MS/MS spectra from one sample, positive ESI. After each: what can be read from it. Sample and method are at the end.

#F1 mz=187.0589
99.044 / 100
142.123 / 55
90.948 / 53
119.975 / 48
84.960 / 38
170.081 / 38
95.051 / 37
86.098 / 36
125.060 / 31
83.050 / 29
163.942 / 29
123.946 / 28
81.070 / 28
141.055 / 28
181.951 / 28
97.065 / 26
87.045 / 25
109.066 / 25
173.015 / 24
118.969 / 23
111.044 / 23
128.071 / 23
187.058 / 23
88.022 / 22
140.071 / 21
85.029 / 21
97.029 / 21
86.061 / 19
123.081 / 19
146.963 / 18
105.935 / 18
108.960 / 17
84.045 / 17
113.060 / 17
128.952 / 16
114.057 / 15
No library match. No formula scored well. Neutral losses: CH2O2 to 141.055. Small ions: 141.055 C7H9O3+, 125.060 C7H9O2+, 113.060 C6H9O2+, 111.044 C6H7O2+, 99.044 C5H7O2+, 97.065 C6H9O+, 97.029 C5H5O2+, 87.045 C4H7O2+, 85.029 C4H5O2+, 84.045 C4H6NO+, 83.050 C5H7O+, 81.070 C6H9+. Possible markers: 84.045 (glutamate or glutamine fragment). RT = 0.5 min

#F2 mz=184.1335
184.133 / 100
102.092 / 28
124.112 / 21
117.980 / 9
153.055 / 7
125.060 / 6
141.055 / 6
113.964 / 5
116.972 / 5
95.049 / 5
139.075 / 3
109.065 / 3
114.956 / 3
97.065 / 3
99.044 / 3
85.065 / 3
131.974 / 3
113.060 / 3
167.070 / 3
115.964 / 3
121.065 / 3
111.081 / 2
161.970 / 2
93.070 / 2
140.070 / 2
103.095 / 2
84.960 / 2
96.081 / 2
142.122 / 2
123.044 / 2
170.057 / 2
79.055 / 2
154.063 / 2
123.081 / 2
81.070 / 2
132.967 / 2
Best ion formula, uncertain: C10H18NO2+. RT = 0.5 min.
Annotated peaks: 184.133 precursor; 142.122 C8H16NO+ (C2H2O lost); 140.070 C7H10NO2+ (C3H8 lost); 139.075 C8H11O2+ (C2H7N lost); 125.060 C7H9O2+ (C3H9N lost); 124.112 C8H14N+ (C2H4O2 lost); 123.081 C8H11O+ (C2H7NO lost); 121.065 C8H9O+ (C2H9NO lost); 113.060 C6H9O2+ (C4H9N lost); 111.081 C7H11O+ (C3H7NO lost); 109.065 C7H9O+ (C3H9NO lost); 102.092 C5H12NO+ (C5H6O lost); 99.044 C5H7O2+ (C5H11N lost); 97.065 C6H9O+ (C4H9NO lost); 96.081 C6H10N+ (C4H8O2 lost); 95.049 C6H7O+ (C4H11NO lost); 93.070 C7H9+ (C3H9NO2 lost); 85.065 C5H9O+ (C5H9NO lost); 81.070 C6H9+; 79.055 C6H7+

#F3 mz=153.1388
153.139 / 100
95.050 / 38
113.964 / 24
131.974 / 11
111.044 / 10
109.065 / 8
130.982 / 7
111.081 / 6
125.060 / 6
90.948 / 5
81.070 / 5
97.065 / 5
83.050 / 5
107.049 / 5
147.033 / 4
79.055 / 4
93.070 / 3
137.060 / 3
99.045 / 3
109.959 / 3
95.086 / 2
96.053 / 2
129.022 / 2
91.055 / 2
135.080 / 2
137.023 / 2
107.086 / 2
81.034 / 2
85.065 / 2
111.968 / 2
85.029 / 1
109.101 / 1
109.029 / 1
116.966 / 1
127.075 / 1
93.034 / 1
Best ion formula, uncertain: C9H17N2+. This ion alone may not settle the call. RT = 0.6 min

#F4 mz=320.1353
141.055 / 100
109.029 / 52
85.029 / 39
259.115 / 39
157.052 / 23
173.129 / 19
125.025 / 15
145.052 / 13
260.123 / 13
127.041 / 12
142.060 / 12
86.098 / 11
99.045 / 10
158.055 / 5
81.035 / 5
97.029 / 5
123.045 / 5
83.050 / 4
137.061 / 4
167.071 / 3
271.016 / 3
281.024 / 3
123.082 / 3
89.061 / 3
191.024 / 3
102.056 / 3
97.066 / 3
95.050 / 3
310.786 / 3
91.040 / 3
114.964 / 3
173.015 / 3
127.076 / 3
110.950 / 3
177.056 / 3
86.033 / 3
Best ion formula, uncertain: C13H22NO8+. A better scan would help confirm this. RT = 0.6 min.
Annotated peaks: 157.052 C10H7NO+•; 141.055 C7H9O3+; 123.045 C7H7O2+; 109.029 C6H5O2+; 85.029 C4H5O2+

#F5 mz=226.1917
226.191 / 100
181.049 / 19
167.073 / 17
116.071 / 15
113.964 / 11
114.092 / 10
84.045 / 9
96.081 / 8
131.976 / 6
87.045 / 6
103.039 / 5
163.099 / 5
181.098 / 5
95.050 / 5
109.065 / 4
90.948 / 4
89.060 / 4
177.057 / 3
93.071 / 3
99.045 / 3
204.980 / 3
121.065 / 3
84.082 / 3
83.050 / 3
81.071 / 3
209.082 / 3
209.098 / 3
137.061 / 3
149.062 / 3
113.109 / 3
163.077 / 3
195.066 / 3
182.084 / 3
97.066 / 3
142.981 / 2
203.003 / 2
Best ion formula, uncertain: C12H24N3O+. A better scan would help confirm this. RT = 0.6 min

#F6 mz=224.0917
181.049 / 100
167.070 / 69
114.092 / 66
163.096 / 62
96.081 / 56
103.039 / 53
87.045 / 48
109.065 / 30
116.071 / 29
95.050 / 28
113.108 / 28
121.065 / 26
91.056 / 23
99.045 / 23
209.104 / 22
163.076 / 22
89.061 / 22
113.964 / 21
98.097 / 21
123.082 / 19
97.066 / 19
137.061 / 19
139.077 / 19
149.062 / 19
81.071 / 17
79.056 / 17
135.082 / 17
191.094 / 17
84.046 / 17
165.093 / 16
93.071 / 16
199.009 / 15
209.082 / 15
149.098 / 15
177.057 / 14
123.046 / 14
Ion C11H14NO4+, likely [M+H]+ of C11H13NO4; structure open. RT = 0.7 min

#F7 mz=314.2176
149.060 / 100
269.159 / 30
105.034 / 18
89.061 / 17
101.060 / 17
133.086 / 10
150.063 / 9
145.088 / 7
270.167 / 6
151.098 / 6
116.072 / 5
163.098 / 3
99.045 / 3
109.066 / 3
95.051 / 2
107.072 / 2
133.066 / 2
Best ion formula, uncertain: C13H32NO7+. RT = 0.7 min.
Annotated peaks: 269.159 C11H25O7+ (C2H7N lost); 149.060 C9H9O2+; 133.086 C6H13O3+; 105.034 C7H5O+; 101.060 C5H9O2+

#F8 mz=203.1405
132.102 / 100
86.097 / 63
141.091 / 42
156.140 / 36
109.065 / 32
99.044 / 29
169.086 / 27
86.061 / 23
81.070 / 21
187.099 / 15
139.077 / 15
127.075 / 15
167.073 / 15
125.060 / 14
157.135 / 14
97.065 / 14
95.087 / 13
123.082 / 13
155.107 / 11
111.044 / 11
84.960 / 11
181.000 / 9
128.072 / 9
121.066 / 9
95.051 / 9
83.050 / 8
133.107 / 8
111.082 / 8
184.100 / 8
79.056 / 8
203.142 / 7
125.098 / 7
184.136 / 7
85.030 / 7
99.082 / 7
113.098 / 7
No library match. No formula scored well. Neutral losses: CH2O2 to 157.135. Small ions: 155.107 C9H15O2+, 141.091 C8H13O2+, 132.102 C6H14NO2+, 127.075 C7H11O2+, 109.065 C7H9O+, 99.044 C5H7O2+, 97.065 C6H9O+, 86.097 C5H12N+, 86.061 C4H8NO+, 81.070 C6H9+. Possible markers: 86.097 (leucine or isoleucine immonium). RT = 0.7 min

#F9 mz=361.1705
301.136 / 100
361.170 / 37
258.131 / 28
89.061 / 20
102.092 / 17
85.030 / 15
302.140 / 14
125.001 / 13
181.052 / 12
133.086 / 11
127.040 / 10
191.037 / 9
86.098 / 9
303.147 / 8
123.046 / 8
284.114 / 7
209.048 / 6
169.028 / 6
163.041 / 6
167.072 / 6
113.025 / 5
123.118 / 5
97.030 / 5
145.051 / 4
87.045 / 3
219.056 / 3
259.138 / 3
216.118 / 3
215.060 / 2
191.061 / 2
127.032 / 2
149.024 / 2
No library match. No formula scored well. Small ions: 133.086 C6H13O3+, 102.092 C5H12NO+. RT = 0.7 min

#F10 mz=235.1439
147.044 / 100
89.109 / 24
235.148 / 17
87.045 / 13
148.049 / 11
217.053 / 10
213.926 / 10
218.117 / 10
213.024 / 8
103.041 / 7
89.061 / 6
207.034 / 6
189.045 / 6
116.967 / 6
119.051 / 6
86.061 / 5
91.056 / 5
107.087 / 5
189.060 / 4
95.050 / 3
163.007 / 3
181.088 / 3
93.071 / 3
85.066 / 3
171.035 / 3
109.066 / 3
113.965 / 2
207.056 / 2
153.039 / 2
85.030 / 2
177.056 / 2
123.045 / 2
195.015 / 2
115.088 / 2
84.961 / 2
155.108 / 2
Tentatively Coumaroyl putrescin, NCCCCNC(=O)C=Cc1ccc(O)cc1 or a related isomer (C13H18N2O2, [M+H]+). RT = 0.9 min.
Annotated peaks: 218.117 C13H16NO2+ (NH3 lost); 147.044 C9H7O2+ (C4H12N2 lost)
Possible structures for C13H18N2O2 [M+H]+ (probability): Coumaroyl putrescin, NCCCCNC(=O)C=Cc1ccc(O)cc1 (42%); CNCCCNC(=O)C=Cc1ccc(O)cc1 (in silico) (3%); not listed (55%)

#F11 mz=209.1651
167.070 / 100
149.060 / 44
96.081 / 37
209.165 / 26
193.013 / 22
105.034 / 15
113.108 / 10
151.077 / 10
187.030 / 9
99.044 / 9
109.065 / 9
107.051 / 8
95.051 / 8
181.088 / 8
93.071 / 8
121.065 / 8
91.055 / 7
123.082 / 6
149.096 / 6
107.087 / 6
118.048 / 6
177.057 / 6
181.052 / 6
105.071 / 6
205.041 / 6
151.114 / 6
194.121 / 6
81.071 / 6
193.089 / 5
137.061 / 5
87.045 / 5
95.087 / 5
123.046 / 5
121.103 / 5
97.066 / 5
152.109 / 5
Best ion formula, uncertain: C12H21N2O+. A better scan would help confirm this. Some main peaks are unassigned, so the spectrum may be mixed. RT = 0.9 min

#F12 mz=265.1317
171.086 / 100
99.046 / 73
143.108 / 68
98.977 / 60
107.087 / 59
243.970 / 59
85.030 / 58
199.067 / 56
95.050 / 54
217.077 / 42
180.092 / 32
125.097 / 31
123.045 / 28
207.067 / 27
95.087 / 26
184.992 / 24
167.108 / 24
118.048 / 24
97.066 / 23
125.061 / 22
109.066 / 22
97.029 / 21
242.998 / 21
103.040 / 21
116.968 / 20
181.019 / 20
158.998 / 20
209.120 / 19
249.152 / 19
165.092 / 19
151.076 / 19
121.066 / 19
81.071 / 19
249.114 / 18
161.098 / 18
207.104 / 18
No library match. No formula scored well. RT = 0.9 min

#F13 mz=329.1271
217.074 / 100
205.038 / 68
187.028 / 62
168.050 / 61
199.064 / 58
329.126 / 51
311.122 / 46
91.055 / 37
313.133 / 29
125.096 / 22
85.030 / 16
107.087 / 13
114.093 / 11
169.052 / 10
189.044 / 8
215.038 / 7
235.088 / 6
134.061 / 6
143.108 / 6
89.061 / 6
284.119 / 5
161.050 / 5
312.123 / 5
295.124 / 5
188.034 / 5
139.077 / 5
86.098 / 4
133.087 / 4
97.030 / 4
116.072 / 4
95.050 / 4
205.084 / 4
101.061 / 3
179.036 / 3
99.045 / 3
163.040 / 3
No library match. No formula scored well. Small ions: 125.096 C8H13O+, 91.055 C7H7+. Possible markers: 91.055 (benzyl or tropylium). RT = 1.0 min

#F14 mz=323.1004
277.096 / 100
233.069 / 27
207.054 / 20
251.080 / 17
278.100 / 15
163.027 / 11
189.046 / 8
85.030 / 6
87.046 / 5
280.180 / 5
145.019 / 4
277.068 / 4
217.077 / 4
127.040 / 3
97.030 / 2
Reads as metal adduct ion. RT = 1.0 min

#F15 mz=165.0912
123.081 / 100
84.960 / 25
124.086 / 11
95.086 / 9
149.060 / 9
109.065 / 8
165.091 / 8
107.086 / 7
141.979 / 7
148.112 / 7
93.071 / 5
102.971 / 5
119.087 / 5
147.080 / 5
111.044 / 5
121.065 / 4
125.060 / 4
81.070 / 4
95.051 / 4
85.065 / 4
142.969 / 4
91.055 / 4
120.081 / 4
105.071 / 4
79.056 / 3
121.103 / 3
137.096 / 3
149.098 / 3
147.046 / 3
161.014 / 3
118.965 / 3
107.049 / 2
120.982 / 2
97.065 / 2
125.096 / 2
Ion C10H13O2+, likely [M+H]+ of C10H12O2; structure open. RT = 1.2 min.
Annotated peaks: 165.091 precursor; 149.060 C9H9O2+ (CH4 lost); 147.080 C10H11O+ (H2O lost); 125.060 C7H9O2+ (C3H4 lost); 123.081 C8H11O+ (C2H2O lost); 121.065 C8H9O+ (C2H4O lost); 111.044 C6H7O2+ (C4H6 lost); 109.065 C7H9O+ (C3H4O lost); 107.086 C8H11+ (C2H2O2 lost); 95.086 C7H11+ (C3H2O2 lost); 81.070 C6H9+ (C4H4O2 lost)

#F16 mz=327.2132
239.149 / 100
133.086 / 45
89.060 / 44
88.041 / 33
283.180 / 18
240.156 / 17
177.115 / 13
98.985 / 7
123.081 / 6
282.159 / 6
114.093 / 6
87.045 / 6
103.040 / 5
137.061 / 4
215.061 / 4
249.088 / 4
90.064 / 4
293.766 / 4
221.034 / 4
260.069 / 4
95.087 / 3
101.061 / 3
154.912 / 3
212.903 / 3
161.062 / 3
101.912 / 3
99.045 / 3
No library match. No formula scored well. Small ions: 133.086 C6H13O3+, 89.060 C4H9O2+. Possible markers: 133.086 (polyethylene glycol unit), 89.060 (polyethylene glycol unit). RT = 1.2 min

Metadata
Listed for the study as a whole: Homo sapiens, environmental samples
MS platform: Orbitrap (Q-Exactive)
Study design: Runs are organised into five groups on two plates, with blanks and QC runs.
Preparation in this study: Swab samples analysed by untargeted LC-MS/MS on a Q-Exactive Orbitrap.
Run details: material: swab
Accession: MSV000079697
